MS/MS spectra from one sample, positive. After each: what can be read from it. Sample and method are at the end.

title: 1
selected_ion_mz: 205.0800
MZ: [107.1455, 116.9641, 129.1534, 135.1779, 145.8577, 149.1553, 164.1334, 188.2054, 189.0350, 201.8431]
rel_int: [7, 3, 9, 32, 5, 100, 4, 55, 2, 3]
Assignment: Tentative composition C6H10N6NaO+. Much of the strong signal is not assigned to this ion. Eluted at 51.4 min.

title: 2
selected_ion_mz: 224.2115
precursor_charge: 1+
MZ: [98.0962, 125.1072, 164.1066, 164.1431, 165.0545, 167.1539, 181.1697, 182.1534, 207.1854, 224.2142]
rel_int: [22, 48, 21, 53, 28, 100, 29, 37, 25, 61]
ann: ["C6H12N+", "C7H13N2+", null, "C11H18N+", null, "C10H19N2+", "C11H21N2+", null, "C13H23N2+", "precursor"]
Assignment: Tentative composition C13H26N3+. The call may need more than this one scan. (p = 0.79). Eluted at 46.8 min.

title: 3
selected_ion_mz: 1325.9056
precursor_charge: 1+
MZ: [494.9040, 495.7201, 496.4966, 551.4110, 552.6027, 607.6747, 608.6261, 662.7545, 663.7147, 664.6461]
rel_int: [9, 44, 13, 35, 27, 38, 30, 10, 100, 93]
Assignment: Tentative composition C84H127O8P2+. Another ion of the same compound would help confirm this. Much of the strong signal is not assigned to this ion. Eluted at 59.5 min.

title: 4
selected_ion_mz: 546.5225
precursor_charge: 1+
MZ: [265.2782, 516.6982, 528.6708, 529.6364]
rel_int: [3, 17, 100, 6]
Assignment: Ion formula C36H68NO2+; adduct and structure open. A better scan would help confirm this. Much of the strong signal is not assigned to this ion. Eluted at 57.5 min.

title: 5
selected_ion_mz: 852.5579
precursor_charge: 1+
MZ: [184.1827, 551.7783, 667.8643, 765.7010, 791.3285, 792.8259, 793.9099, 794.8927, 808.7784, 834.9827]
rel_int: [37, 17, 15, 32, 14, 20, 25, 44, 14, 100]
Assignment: Tentative composition C43H83NO13P+. Much of the strong signal is not assigned to this ion. Eluted at 48.7 min.

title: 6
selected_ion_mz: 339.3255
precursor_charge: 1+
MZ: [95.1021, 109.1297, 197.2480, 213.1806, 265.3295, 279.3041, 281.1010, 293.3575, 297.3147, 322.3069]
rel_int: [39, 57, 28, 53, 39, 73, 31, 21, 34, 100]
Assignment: Tentative composition C22H43O2+. Much of the strong signal is not assigned to this ion. Eluted at 36.1 min.

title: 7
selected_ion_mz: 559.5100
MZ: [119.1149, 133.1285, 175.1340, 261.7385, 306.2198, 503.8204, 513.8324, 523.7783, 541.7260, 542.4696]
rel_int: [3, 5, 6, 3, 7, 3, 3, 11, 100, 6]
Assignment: Likely inorganic or metal-containing ion. (p = 0.65). Eluted at 56.1 min.

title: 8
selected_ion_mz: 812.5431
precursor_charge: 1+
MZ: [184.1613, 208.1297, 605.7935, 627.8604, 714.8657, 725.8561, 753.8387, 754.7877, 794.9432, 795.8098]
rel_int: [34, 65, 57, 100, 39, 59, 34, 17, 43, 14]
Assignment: Tentative composition C44H79NO10P+. Much of the strong signal is not assigned to this ion. Eluted at 43.2 min.

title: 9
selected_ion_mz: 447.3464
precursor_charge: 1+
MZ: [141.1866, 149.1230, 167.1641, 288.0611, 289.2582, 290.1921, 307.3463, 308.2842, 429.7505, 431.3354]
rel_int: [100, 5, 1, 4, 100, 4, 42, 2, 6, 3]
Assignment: Tentative composition C28H47O4+. Much of the strong signal is not assigned to this ion. Eluted at 47.3 min.

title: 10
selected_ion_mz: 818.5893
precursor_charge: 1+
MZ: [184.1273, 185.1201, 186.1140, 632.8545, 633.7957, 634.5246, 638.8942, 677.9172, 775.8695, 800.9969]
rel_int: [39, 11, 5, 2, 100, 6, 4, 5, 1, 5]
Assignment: Tentative composition C44H85NO10P+. A better scan would help confirm this. Much of the strong signal is not assigned to this ion. Eluted at 62.9 min.

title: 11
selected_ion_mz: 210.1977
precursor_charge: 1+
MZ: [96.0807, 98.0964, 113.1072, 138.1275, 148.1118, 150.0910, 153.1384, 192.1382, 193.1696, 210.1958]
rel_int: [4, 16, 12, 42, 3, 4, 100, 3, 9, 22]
ann: [null, "C6H12N+", "C6H13N2+", "C9H16N+", null, null, "C9H17N2+", null, "C12H21N2+", "precursor"]
Assignment: Likely formula C12H23N3 ([M+H]+, ion C12H24N3+). (p = 0.85). Eluted at 44.4 min.

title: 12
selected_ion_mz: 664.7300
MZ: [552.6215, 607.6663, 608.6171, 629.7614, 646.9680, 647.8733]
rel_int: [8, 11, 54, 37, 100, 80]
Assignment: Likely inorganic or metal-containing ion. (p = 0.65). Eluted at 63.6 min.

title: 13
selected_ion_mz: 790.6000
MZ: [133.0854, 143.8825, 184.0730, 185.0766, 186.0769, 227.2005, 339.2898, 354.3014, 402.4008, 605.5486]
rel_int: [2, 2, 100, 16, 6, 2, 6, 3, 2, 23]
ann: [null, null, "C5H15NO4P+", null, null, null, "C21H39O3+", null, null, "C39H73O4+"]
Assignment: Likely formula C43H84NO9P ([M+H]+, ion C43H85NO9P+). (p = 0.70). Eluted at 49.2 min.

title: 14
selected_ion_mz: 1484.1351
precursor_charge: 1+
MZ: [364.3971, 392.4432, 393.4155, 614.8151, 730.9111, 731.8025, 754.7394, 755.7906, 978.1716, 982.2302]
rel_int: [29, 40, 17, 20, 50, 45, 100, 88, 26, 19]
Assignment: Tentative composition C84H161N2O14P2+. Another ion of the same compound would help confirm this. Much of the strong signal is not assigned to this ion. Eluted at 61.0 min.

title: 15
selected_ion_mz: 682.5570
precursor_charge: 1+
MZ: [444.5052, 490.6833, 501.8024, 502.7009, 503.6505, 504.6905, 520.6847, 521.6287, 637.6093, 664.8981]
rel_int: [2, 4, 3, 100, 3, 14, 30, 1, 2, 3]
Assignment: Ion formula C40H76NO7+; adduct and structure open. A better scan would help confirm this. Much of the strong signal is not assigned to this ion. Eluted at 42.9 min.

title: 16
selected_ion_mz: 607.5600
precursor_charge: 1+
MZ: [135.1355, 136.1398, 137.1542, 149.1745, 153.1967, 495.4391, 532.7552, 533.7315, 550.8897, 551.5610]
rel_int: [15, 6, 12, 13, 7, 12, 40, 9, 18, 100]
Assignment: Tentative composition C39H73O4+. What was isolated is the M+2 isotope of that ion. Eluted at 54.7 min.

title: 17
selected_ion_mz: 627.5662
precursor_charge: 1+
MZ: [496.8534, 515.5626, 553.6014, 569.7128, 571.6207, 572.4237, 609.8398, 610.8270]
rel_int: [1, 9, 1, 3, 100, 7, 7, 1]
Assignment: Likely inorganic or metal-containing ion. (p = 0.65). Eluted at 61.6 min.

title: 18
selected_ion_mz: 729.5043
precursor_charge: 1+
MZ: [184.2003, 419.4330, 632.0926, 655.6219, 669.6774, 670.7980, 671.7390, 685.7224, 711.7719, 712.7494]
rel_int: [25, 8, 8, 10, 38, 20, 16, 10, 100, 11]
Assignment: Ion formula C40H74O9P+; adduct and structure open. A better scan would help confirm this. Much of the strong signal is not assigned to this ion. Eluted at 44.0 min.

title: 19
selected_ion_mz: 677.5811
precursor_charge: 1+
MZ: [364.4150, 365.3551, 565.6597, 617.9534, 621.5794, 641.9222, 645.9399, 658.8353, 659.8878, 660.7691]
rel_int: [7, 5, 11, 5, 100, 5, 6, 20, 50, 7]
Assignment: Likely inorganic or metal-containing ion. (p = 0.65). Eluted at 61.7 min.

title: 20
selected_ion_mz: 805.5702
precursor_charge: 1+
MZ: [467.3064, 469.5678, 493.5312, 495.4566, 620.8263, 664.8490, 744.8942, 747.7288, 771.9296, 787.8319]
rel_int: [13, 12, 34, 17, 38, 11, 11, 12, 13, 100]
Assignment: Tentative composition C42H82N2O10P+. Much of the strong signal is not assigned to this ion. Eluted at 45.1 min.

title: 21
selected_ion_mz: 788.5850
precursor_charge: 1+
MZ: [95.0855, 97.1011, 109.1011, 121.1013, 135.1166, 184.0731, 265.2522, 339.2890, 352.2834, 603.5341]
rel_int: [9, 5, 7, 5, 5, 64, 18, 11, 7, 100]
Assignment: Low-mass fragments fit 109.1011 C8H13+, 97.1011 C7H13+, 95.0855 C7H11+. No formula scored well. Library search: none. Eluted at 51.1 min.

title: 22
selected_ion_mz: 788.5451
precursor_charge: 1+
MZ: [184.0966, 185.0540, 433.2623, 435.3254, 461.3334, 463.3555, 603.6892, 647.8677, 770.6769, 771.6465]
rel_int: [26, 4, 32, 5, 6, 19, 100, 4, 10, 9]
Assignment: Tentative composition C42H79NO10P+. A better scan would help confirm this. Much of the strong signal is not assigned to this ion. Eluted at 41.5 min.

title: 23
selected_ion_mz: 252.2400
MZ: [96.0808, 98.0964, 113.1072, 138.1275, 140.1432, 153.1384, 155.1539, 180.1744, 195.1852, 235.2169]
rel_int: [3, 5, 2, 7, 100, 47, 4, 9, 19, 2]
ann: [null, "C6H12N+", null, "C9H16N+", "C9H18N+", "C9H17N2+", null, "C12H22N+", "C12H23N2+", null]
Assignment: Likely formula C15H29N3 ([M+H]+, ion C15H30N3+). (p = 0.76). Eluted at 53.1 min.

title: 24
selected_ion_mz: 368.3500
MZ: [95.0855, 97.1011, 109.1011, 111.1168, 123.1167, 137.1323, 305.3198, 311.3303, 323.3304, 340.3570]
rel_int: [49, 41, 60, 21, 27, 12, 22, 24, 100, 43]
ann: ["C7H11+", "C7H13+", "C8H13+", "C8H15+", "C9H15+", "C10H17+", "C22H41+", "C21H43O+", "C22H43O+", "C22H46NO+"]
Assignment: Tentative composition C23H46NO2+. (p = 0.59). Eluted at 40.6 min.

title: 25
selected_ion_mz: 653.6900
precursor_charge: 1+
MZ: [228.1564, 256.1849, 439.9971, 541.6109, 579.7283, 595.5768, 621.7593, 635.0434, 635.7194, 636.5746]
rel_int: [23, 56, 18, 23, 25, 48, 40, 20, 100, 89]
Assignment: Likely inorganic or metal-containing ion. (p = 0.65). Eluted at 42.4 min.

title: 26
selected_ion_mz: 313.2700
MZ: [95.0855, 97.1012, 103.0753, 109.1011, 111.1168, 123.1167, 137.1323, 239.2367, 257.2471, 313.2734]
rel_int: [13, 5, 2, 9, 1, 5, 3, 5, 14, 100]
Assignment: Low-mass fragments fit 111.1168 C8H15+, 109.1011 C8H13+, 97.1012 C7H13+, 95.0855 C7H11+. No formula scored well. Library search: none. Eluted at 48.5 min.

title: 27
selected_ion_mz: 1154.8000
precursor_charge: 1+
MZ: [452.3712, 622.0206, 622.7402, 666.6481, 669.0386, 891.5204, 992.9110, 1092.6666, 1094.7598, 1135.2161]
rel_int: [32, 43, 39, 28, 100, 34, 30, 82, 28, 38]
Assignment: Tentative composition C54H104N15O12+. Much of the strong signal is not assigned to this ion. Eluted at 58.5 min.

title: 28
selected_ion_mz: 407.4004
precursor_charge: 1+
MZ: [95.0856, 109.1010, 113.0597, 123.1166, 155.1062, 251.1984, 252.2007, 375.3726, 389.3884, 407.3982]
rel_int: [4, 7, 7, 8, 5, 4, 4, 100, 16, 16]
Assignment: Formula candidates: C26H51N2O+ (78% of fragment height). If C26H51N2O+: peaks explained: 389.3884 C26H49N2+, 375.3726 C25H47N2+, 123.1166 C9H15+, 109.1010 C8H13+, 95.0856 C7H11+. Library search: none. Eluted at 43.5 min.

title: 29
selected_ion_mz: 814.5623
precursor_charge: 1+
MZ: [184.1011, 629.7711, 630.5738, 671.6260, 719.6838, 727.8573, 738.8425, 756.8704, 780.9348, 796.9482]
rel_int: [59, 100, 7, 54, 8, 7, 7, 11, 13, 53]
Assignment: Tentative composition C44H81NO10P+. A better scan would help confirm this. Much of the strong signal is not assigned to this ion. Eluted at 46.3 min.

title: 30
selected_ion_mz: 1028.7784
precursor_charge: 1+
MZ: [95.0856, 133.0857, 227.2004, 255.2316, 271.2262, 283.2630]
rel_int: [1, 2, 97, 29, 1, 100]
ann: [null, null, "C14H27O2+", "C16H31O2+", null, "C18H35O2+"]
Assignment: Tentative composition C54H110NO16+. (p = 0.58). Eluted at 47.9 min.
Structure candidates for C54H106O16 [M+NH4]+, most likely first: CCCCCCCCCCCCCCCC(=O)OCCOCCOCCOCCOCCOCCOCCOCCOCCOCCOCCOCCOCCOC(=O)CCCCCCCCCCC (in silico) (0.21); other (0.79)

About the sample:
Organism or sample type: Homo sapiens
Instrument: LTQ Orbitrap Velos
Method: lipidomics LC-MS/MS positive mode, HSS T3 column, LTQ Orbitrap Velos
Treatment: icMERS-CoV infection
Time: 0 h
Material: primary human airway epithelial cells
Project: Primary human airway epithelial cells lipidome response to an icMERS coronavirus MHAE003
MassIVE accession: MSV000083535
